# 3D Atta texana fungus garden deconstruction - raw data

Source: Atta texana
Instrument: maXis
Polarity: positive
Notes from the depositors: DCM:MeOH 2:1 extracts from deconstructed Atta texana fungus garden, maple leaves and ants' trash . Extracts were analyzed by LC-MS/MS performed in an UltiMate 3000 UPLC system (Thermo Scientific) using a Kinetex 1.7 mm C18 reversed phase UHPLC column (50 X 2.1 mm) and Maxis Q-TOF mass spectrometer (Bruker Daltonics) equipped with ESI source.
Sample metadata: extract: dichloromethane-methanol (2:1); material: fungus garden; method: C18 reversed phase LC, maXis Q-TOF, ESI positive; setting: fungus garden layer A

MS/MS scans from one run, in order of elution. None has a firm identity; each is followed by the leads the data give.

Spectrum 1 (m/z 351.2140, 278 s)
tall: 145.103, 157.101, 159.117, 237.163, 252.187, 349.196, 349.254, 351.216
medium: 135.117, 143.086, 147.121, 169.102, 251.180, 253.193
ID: Tentative composition C18H32NaO5+. This spectrum alone may not be enough to confirm it.

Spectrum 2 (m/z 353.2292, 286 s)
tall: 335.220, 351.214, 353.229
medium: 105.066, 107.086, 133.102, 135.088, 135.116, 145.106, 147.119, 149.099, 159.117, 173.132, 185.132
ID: Tentative composition C18H34NaO5+. Another ion of the same compound would help confirm this.

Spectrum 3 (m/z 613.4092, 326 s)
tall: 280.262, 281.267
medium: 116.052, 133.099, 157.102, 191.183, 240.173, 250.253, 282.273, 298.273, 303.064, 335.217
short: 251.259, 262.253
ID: Ion formula C37H57O7+; adduct and structure open. This scan alone may not settle the call. Much of the strong signal is not assigned to this ion.

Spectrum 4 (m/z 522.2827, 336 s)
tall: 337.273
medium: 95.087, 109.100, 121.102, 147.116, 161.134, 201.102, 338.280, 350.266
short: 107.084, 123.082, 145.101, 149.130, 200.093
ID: Tentatively the lipid LPS 18:2 (C24H44NO9P, [M+H]+). (p = 0.53).
Annotated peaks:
  338.280 C17H41NO3P+
  337.273 C21H37O3+
  121.102 C9H13+

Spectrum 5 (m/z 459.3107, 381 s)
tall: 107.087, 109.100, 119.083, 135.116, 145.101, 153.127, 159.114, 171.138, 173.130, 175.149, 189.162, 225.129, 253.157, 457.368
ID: Tentative composition C28H43O5+.

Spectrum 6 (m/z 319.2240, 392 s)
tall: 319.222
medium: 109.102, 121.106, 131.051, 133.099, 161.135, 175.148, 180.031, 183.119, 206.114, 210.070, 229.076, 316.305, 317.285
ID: Tentative composition C18H32NaO3+.

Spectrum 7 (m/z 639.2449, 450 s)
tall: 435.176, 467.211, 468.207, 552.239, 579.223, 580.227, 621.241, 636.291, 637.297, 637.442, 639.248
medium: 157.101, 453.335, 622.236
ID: Tentative composition C35H35N4O8+.

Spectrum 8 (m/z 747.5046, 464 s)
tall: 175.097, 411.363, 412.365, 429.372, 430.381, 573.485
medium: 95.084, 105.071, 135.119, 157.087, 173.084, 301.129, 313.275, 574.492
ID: No confident formula. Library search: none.

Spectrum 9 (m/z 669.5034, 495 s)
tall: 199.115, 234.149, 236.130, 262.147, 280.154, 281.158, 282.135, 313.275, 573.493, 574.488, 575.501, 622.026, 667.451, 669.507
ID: No confident formula. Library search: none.

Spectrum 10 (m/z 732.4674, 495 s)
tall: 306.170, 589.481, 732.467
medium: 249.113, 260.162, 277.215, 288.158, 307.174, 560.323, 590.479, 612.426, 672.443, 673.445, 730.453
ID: No confident formula. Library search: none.

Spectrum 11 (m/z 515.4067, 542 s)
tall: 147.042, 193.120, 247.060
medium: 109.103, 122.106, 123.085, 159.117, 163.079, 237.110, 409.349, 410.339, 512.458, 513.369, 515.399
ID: Low-mass fragments fit 159.117 C12H15+. No confident formula. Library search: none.

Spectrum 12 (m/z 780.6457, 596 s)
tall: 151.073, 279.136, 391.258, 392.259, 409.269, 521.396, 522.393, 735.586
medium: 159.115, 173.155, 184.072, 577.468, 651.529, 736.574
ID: Precursor loses C2H7N to 735.586. No confident formula. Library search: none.

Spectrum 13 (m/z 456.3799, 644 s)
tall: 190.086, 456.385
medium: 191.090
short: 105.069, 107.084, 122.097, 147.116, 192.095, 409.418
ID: Low-mass fragments fit 147.116 C11H15+, 122.097 C8H12N+, 105.069 C8H9+. Candidate ion formulas, none certain: C25H50N3O4+ (score 0.27, explains 73%). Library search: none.

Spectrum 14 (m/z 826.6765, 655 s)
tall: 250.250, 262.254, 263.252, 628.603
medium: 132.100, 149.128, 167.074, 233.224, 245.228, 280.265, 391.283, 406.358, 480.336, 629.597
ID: Tentative composition C48H92NO9+.

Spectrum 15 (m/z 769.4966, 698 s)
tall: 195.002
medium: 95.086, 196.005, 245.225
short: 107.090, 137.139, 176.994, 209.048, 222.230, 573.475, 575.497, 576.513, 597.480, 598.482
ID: Likely formula C40H75O10P ([M+Na]+, ion C40H75NaO10P+). Likely class: Glycerophospholipids. (p = 0.82).
Annotated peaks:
  195.002 C3H9NaO6P+
  95.086 C7H11+
